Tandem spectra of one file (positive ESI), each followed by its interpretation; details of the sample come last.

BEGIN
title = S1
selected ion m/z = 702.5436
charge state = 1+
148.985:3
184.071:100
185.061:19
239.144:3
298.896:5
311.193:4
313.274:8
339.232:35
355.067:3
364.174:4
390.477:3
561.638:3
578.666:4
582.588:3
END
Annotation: Tentative composition C39H77NO7P+. It comes off at 28.8 min.

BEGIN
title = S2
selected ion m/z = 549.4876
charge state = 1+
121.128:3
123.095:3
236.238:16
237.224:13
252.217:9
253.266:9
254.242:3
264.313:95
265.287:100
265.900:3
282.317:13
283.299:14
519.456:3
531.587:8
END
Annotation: Tentative composition C35H65O4+. It comes off at 28.9 min.

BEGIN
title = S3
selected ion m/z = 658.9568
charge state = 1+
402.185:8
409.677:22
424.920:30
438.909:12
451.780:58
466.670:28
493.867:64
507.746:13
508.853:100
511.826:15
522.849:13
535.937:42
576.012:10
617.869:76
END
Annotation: Reads as inorganic or metal-containing ion. Estimated probability 0.65. It comes off at 28.9 min.

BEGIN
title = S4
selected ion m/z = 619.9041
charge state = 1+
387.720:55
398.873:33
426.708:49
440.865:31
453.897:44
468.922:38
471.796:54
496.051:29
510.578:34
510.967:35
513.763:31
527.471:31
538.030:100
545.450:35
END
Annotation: Reads as inorganic or metal-containing ion. Estimated probability 0.65. It comes off at 28.8 min.

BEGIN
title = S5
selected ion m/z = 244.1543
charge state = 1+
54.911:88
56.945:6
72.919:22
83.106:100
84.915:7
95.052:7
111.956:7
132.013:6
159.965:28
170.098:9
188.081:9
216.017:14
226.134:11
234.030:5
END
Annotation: Tentative composition C12H22NO4+. Much of the strong signal is not assigned to this ion. It comes off at 28.9 min.

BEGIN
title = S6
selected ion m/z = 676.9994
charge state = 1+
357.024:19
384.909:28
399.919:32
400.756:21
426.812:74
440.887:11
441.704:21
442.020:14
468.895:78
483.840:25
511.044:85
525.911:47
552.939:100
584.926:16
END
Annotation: Reads as inorganic or metal-containing ion. Estimated probability 0.65. It comes off at 28.8 min.

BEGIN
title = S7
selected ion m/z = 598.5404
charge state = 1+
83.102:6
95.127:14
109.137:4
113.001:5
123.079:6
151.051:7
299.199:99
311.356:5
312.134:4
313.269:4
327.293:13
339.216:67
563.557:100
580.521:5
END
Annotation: Tentative composition C36H72NO5+. It comes off at 28.9 min.

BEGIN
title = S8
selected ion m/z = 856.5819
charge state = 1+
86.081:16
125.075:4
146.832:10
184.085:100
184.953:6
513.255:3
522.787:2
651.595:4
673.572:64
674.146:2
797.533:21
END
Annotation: Likely the lipid PC 40:6 (C48H84NO8P, [M+Na]+). Another ion of the same compound would help confirm this. Estimated probability 0.87. It comes off at 28.9 min.
Fragment ions: 673.572: C41H78NaO5+; 797.533: C45H77NNaO7P+•

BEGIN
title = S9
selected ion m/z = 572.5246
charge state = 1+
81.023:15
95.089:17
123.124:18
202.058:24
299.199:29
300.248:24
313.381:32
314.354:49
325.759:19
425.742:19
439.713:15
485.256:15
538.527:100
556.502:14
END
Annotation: Tentative composition C34H70NO5+. This scan alone may not settle the call. Much of the strong signal is not assigned to this ion. It comes off at 28.9 min.

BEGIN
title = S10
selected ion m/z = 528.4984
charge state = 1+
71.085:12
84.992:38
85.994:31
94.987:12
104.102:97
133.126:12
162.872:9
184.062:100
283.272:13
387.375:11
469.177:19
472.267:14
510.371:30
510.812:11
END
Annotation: Tentative composition C32H66NO4+. It comes off at 28.9 min.

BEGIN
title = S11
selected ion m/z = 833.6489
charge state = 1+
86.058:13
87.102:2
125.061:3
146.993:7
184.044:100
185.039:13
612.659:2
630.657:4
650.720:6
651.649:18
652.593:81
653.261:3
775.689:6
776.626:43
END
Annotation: Tentative composition C47H91N2NaO6P+. This scan alone may not settle the call. Estimated probability 0.86. It comes off at 28.9 min.
Fragment ions: 651.649: C43H84N2Na+; 776.626: C45H88NNaO5P+ loss of C2H3NO

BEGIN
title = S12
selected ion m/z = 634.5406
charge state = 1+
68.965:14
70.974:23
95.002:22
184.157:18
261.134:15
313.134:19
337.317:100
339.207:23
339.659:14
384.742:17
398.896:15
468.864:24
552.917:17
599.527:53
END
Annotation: Tentative composition C39H72NO5+. Much of the strong signal is not assigned to this ion. It comes off at 28.9 min.

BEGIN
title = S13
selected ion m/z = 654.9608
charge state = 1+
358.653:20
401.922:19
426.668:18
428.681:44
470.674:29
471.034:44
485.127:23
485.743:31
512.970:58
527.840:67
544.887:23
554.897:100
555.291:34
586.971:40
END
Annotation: Reads as inorganic or metal-containing ion. Estimated probability 0.65. It comes off at 28.9 min.

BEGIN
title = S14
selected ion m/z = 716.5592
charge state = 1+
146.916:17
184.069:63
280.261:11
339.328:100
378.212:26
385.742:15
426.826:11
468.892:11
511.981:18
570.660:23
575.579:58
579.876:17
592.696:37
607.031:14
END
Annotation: Tentative composition C40H79NO7P+. It comes off at 28.8 min.

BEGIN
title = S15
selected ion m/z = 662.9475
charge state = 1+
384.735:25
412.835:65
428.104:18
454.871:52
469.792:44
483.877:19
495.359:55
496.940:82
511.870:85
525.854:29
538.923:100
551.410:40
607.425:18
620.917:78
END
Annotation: Reads as inorganic or metal-containing ion. Estimated probability 0.65. It comes off at 28.8 min.

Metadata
Organism or sample type: Homo sapiens
Acquired on: Orbitrap Eclipse
Material: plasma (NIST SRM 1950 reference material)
Method: MS/MS in quadrupole linear ion trap
Data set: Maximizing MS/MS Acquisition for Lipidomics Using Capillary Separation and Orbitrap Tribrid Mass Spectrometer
Tags: lipidomics, nanoLC, tribrid instrument
